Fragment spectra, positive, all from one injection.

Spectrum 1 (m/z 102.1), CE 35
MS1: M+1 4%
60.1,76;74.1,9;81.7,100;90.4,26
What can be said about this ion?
Tentative composition C5H12NO+. This scan alone may not settle the call. Retention 42.8 min.

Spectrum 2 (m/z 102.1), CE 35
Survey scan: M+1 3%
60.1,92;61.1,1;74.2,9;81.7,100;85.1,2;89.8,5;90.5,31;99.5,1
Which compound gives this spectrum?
Tentative composition C5H12NO+. This scan alone may not settle the call. Retention 42.9 min.

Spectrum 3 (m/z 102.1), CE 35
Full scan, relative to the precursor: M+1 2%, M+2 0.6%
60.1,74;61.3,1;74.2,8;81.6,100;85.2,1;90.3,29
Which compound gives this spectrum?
Tentative composition C5H12NO+. This scan alone may not settle the call. Retention 42.9 min.

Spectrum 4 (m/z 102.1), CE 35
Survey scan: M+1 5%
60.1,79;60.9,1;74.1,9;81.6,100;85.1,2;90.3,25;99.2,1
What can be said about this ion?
Tentative composition C5H12NO+. This scan alone may not settle the call. Retention 43.0 min.

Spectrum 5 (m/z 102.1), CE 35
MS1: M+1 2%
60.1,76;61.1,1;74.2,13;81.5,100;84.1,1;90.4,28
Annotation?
Tentative composition C5H12NO+. This scan alone may not settle the call. Retention 43.1 min.

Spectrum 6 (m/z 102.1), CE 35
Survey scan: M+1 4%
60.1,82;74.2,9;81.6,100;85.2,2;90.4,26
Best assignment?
Tentative composition C5H12NO+. This scan alone may not settle the call. Retention 43.2 min.

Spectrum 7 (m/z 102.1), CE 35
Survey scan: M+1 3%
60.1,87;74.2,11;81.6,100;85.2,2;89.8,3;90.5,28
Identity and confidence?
Tentative composition C5H12NO+. This scan alone may not settle the call. Retention 43.9 min.

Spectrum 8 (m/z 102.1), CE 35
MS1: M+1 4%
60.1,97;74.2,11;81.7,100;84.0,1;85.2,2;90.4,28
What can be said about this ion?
Tentative composition C5H12NO+. This scan alone may not settle the call. Retention 44.0 min.

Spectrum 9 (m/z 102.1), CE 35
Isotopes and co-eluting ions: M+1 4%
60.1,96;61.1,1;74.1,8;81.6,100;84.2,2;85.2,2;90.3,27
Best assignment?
Tentative composition C5H12NO+. This scan alone may not settle the call. Retention 44.1 min.

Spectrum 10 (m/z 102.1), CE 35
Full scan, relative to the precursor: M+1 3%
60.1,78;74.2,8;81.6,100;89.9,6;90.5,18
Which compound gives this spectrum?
Tentative composition C5H12NO+. This scan alone may not settle the call. Retention 44.2 min.

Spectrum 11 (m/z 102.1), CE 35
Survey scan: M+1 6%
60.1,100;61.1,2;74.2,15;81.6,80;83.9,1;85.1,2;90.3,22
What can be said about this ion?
Tentative composition C5H12NO+. This scan alone may not settle the call. Retention 44.2 min.

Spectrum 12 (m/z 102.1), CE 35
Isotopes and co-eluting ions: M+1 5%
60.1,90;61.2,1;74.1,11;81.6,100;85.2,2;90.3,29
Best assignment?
Tentative composition C5H12NO+. This scan alone may not settle the call. Retention 44.2 min.

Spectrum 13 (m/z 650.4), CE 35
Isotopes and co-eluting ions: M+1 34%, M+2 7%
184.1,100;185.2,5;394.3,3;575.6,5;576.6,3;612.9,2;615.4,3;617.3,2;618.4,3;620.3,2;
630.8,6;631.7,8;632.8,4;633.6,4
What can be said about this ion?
A weak lead: PC 25:1;O, C33H64NO9P, [M+H]+. This scan alone may not settle the call. Estimated probability 0.51. Retention 44.8 min.

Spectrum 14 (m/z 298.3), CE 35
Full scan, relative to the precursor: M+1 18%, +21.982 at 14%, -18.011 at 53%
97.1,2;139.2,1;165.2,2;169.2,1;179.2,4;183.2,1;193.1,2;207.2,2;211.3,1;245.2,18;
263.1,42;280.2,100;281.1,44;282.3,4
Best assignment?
Tentative composition C18H36NO2+. This scan alone may not settle the call. Retention 48.1 min.

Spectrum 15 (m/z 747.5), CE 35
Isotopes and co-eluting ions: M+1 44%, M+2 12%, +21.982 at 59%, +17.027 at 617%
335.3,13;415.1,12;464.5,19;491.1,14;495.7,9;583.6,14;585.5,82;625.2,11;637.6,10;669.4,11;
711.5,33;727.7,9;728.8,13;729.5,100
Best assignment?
Tentative composition C43H71O10+. This scan alone may not settle the call. Estimated probability 0.83. Retention 49.3 min.

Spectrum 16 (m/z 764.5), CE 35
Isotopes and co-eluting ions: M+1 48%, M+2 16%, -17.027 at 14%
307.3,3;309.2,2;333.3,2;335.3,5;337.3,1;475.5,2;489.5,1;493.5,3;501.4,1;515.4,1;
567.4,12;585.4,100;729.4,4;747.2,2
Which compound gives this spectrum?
Tentative composition C43H74NO10+. Another ion of the same compound would help confirm this. Estimated probability 0.63. Retention 49.3 min.

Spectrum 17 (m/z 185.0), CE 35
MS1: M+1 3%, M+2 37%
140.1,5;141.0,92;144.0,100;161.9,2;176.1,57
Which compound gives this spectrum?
Reads as inorganic or metal-containing ion. This scan alone may not settle the call. Estimated probability 0.78. Retention 56.9 min.

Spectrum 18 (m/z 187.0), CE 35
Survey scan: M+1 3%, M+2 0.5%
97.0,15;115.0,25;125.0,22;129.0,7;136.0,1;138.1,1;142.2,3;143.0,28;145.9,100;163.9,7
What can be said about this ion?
Reads as inorganic or metal-containing ion. This scan alone may not settle the call. Estimated probability 0.77. Retention 57.0 min.

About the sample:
Listed for the study as a whole: Physcomitrium patens, blank sample
MS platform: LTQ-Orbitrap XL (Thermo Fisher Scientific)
This injection: treatment: 18O treatment; strain: Gransden; organism: Physcomitrium patens; tissue: gametophore
Dataset: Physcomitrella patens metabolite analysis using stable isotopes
